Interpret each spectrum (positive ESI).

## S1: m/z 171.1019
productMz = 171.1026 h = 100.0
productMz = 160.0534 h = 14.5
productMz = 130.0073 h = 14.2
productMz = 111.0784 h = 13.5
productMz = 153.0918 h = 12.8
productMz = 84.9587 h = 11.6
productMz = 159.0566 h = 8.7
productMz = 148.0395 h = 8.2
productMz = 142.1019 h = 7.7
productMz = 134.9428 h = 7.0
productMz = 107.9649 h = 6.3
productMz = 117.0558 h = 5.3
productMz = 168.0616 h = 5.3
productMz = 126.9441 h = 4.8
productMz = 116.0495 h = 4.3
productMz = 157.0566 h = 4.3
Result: Ion formula C9H15O3+; adduct and structure open. A better scan would help confirm this. RT 58 s.

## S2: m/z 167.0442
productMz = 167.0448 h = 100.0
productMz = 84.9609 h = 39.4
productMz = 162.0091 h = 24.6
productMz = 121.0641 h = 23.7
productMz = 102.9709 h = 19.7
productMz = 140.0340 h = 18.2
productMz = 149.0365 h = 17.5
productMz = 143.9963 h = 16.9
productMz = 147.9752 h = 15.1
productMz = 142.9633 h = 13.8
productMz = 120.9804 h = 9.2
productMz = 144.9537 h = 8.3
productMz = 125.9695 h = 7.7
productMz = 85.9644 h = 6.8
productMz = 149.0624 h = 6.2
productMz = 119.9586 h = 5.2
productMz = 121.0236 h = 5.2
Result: Ion formula C7H7N2O3+; adduct and structure open. A better scan would help confirm this. Much of the strong signal is not assigned to this ion. RT 60 s.

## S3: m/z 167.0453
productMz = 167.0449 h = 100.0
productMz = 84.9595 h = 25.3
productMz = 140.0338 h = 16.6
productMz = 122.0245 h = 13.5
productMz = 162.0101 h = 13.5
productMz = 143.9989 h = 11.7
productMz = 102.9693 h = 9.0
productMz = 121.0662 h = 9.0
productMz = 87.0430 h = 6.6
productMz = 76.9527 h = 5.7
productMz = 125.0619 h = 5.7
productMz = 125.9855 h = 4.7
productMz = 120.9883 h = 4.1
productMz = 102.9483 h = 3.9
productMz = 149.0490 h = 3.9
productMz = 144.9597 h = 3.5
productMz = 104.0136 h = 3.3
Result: Ion formula C7H7N2O3+; adduct and structure open. A better scan would help confirm this. RT 61 s.

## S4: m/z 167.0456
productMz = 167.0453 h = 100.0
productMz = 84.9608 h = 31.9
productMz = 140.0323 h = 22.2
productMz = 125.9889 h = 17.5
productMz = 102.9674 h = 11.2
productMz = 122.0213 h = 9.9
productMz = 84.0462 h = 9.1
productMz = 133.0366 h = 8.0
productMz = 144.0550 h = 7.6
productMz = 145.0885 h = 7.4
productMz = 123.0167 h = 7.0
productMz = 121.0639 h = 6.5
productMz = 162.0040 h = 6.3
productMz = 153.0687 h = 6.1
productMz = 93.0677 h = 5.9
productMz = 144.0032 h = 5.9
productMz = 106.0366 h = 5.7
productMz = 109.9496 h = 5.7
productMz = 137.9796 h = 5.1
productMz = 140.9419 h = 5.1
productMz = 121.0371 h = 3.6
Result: Ion formula C7H7N2O3+; adduct and structure open. A better scan would help confirm this. RT 64 s.

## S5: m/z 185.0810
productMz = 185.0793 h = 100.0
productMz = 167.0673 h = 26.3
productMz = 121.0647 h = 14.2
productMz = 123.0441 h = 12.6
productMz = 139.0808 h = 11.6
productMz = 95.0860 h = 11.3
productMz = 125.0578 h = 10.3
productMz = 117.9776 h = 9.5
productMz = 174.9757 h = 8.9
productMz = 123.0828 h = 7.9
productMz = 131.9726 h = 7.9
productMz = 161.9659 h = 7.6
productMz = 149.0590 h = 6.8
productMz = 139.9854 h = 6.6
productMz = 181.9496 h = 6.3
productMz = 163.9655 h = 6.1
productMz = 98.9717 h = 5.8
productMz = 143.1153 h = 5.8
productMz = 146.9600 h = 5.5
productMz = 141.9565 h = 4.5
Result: Likely formula C9H12O4 ([M+H]+, ion C9H13O4+). RT 74 s.

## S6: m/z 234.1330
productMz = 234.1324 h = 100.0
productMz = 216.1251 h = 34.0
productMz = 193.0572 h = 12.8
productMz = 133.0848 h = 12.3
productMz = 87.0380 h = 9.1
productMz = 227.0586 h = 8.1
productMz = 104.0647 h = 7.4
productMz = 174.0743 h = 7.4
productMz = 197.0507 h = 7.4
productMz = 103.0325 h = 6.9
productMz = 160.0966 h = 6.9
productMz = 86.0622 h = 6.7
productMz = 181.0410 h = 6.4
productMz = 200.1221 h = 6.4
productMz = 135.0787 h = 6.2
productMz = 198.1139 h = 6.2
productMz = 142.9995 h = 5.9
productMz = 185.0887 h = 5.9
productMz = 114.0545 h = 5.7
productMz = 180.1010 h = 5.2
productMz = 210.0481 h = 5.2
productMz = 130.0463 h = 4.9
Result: Likely formula C10H19NO5 ([M+H]+, ion C10H20NO5+). RT 109 s.

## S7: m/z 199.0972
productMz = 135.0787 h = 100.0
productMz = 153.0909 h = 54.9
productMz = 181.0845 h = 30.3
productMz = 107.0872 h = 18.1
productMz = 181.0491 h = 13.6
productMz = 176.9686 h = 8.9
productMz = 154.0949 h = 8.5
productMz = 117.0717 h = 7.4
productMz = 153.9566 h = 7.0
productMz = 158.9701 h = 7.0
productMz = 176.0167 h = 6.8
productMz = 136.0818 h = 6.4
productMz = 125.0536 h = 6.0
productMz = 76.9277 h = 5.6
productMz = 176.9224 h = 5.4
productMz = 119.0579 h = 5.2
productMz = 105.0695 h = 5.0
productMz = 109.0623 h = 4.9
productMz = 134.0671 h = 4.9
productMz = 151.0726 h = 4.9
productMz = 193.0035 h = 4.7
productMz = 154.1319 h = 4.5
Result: Likely formula C10H14O4 ([M+H]+, ion C10H15O4+). Much of the strong signal is not assigned to this ion. RT 110 s.

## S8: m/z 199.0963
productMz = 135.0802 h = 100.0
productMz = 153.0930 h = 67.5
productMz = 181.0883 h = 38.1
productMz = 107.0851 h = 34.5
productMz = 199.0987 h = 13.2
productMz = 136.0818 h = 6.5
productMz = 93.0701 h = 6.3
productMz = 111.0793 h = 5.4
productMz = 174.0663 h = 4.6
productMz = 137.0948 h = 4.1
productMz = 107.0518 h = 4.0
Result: Likely formula C10H14O4 ([M+H]+, ion C10H15O4+). A better scan would help confirm this. RT 112 s.
Peak formulas, by exact mass: 93.0701 C7H9+ | 107.0851 C8H11+ (loss of C2H4O4) | 111.0793 C7H11O+ (loss of C3H4O3) | 135.0802 C9H11O+ (loss of CH2O2 + H2O) | 137.0948 C9H13O+ (loss of CH2O3)

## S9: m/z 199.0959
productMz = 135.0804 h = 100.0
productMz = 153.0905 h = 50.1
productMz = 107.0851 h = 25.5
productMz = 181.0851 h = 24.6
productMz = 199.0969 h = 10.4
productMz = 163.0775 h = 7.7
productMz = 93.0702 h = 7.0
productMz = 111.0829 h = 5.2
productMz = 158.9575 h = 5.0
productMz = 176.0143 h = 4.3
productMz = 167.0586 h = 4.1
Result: Likely formula C10H14O4 ([M+H]+, ion C10H15O4+). RT 113 s.
Peak formulas, by exact mass: 93.0702 C7H9+ | 107.0851 C8H11+ (loss of C2H4O4) | 135.0804 C9H11O+ (loss of CH2O2 + H2O) | 153.0905 C9H13O2+ (loss of CH2O2) | 181.0851 C10H13O3+ (loss of H2O) | 199.0969 C10H15O4+ precursor

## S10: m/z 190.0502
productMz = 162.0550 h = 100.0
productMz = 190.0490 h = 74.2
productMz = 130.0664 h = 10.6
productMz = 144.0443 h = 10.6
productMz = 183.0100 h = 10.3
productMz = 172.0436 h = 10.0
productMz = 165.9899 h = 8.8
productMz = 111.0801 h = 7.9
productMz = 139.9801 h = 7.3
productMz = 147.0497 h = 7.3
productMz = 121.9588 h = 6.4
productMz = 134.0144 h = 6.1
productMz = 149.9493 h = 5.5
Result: Tentatively Kynurenic acid, O=C(O)c1cc(=O)c2ccccc2[nH]1 (C10H7NO3, [M+H]+). A better scan would help confirm this. RT 115 s.
Ranked candidates for C10H7NO3 [M+H]+: Kynurenic acid, O=C(O)c1cc(=O)c2ccccc2[nH]1 54% | 8-hydroxy-2-quinolinecarboxylic acid, O=C(O)c1ccc2cccc(O)c2n1 10% | other 36%
Peak formulas, by exact mass: 144.0443 C9H6NO+ (loss of CH2O2) | 162.0550 C9H8NO2+ (loss of CO) | 190.0490 C10H8NO3+ precursor

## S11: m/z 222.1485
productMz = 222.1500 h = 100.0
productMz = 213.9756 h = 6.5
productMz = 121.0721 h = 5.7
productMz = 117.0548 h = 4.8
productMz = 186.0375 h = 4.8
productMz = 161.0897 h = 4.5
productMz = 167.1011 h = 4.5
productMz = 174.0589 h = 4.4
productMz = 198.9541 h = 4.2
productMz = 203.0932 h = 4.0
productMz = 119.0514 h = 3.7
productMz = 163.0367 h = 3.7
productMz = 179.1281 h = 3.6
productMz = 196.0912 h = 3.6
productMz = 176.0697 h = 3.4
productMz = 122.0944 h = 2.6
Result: Best ion formula, uncertain: C13H20NO2+. A better scan would help confirm this. RT 120 s.

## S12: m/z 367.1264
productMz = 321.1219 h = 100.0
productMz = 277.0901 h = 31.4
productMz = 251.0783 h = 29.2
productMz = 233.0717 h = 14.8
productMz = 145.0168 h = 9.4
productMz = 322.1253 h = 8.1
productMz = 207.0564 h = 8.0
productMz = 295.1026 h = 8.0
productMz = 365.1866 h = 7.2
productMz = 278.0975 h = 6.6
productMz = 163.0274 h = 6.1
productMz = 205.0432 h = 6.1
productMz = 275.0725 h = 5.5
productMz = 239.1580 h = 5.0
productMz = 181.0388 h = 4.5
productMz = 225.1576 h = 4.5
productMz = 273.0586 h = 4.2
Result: Likely formula C20H18N2O5 ([M+H]+, ion C20H19N2O5+). A better scan would help confirm this. RT 128 s.
Peak formulas, by exact mass: 233.0717 C15H9N2O+ | 251.0783 C12H13NO5+• | 321.1219 C19H17N2O3+ (loss of CH2O2)

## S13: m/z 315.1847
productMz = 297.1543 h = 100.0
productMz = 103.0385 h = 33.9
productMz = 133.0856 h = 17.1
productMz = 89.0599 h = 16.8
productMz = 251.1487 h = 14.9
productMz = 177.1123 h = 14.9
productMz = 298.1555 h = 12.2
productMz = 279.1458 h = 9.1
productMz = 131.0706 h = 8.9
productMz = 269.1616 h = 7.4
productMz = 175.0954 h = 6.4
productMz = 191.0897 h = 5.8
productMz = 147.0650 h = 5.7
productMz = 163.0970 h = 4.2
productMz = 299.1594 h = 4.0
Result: Probably not a sample metabolite as such: magnesium adduct ion, MgC15H31O3S+. RT 130 s.

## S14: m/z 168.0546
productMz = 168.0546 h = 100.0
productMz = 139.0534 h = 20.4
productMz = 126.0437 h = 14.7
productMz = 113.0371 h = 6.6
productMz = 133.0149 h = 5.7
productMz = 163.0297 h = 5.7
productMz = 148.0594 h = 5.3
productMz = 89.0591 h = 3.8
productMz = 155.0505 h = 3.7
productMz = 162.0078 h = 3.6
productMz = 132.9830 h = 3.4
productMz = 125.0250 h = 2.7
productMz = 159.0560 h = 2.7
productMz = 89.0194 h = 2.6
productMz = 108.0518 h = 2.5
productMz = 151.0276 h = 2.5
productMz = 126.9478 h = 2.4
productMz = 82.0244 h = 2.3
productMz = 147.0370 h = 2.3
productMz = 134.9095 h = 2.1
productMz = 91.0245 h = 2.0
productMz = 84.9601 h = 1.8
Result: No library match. Formula: undetermined. Losses from the precursor: NH3 to 151.0276, C2H2O to 126.0437. Fragments with one fitting formula: 89.0591 C4H9O2+. Possible markers: 89.0591 (polyethylene glycol unit). RT 131 s.

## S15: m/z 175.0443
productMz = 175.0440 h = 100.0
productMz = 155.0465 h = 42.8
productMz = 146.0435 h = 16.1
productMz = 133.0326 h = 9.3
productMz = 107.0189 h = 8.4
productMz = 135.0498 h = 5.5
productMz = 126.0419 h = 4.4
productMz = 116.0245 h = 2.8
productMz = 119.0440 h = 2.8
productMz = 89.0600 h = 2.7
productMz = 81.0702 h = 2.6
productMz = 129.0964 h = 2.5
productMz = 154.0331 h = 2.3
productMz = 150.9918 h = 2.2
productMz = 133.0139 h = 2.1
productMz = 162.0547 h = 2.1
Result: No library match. Formula: undetermined. Losses from the precursor: C2H2O to 133.0326. Fragments with one fitting formula: 89.0600 C4H9O2+, 81.0702 C6H9+. RT 131 s.

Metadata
Organism: Homo sapiens
Acquired on: maXis
Study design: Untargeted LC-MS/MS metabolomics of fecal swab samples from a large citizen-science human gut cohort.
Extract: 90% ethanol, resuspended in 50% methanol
Clinical group: unhealthy (not otherwise specified)
Material: feces
Study: AmericanGut3K dataset
